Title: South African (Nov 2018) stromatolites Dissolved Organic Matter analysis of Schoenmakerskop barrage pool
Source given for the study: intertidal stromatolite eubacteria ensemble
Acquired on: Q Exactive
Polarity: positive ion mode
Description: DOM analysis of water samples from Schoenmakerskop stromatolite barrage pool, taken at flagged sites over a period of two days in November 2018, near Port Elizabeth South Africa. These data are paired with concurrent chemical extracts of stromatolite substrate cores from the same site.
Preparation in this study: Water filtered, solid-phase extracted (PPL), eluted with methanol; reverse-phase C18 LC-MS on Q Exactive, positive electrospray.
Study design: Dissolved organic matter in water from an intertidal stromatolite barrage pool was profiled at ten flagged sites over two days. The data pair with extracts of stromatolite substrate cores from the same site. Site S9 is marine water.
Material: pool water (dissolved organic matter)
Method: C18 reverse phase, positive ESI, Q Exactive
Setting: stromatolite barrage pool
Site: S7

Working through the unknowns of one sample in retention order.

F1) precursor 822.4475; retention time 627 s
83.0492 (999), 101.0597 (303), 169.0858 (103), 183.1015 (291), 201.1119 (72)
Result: Ion formula probably C39H68NO17+.

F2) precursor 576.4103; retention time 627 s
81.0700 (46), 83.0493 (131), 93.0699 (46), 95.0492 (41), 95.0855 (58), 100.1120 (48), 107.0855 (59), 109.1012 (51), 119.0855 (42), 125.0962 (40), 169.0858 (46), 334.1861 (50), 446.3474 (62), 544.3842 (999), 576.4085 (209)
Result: Ion formula probably C30H58NO9+. The call may need more than this one scan.

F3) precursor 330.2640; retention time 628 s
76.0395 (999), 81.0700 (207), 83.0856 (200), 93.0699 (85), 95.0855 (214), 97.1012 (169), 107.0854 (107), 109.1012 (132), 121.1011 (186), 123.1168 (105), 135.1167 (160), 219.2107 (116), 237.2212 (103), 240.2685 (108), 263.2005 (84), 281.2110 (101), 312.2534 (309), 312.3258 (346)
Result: Tentatively 3-hydroxyhexadecanoyl glycine, CCCCCCCCCCCCCC(O)CC(=O)NCC(=O)O or a related isomer (C18H35NO4, [M+H]+). Likely class: Carboxylic acids and derivatives.
Ranked candidates for C18H35NO4 [M+H]+: 59% 3-hydroxyhexadecanoyl glycine, CCCCCCCCCCCCCC(O)CC(=O)NCC(=O)O; 3% CCCCCCCCCC(O)CCCCCC(=O)NCC(=O)O (in silico); 38% none of these

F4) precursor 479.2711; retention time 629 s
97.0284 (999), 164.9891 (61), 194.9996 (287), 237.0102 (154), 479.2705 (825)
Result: Formula candidates: C30H40O3P+ (score 0.36, explains 89%); C20H39N4O9+ (score 0.28, explains 89%). By mass alone: 97.0284 C5H5O2+.

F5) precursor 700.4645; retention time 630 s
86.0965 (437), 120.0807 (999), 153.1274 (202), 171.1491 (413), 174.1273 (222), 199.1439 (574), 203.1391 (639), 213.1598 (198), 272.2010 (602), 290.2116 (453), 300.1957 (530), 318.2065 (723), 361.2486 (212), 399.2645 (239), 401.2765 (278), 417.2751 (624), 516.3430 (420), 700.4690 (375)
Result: Formula candidates: C38H62N5O7+ (score 0.13, explains 100%). By mass alone: 174.1273 C12H16N+, 171.1491 C9H19N2O+, 153.1274 C10H17O+, 120.0807 C8H10N+, 86.0965 C5H12N+. Commonly read as 120.0807 (phenylalanine immonium), though other structures fit.

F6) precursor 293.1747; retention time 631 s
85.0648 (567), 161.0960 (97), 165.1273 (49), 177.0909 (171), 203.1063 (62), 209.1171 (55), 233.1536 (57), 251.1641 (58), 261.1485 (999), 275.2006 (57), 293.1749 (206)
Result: Ion C17H25O4+, likely [M+H]+ of C17H24O4; structure open.

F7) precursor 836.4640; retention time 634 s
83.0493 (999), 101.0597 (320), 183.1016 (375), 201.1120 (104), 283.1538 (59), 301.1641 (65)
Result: By mass alone: 101.0597 C5H9O2+, 83.0493 C5H7O+.

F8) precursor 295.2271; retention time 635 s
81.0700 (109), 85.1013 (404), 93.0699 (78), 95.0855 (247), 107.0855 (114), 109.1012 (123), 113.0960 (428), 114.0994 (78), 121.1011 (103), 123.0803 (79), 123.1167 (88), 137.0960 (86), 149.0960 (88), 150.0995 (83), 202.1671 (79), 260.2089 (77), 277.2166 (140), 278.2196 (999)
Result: Ion formula C18H31O3+; adduct and structure open.
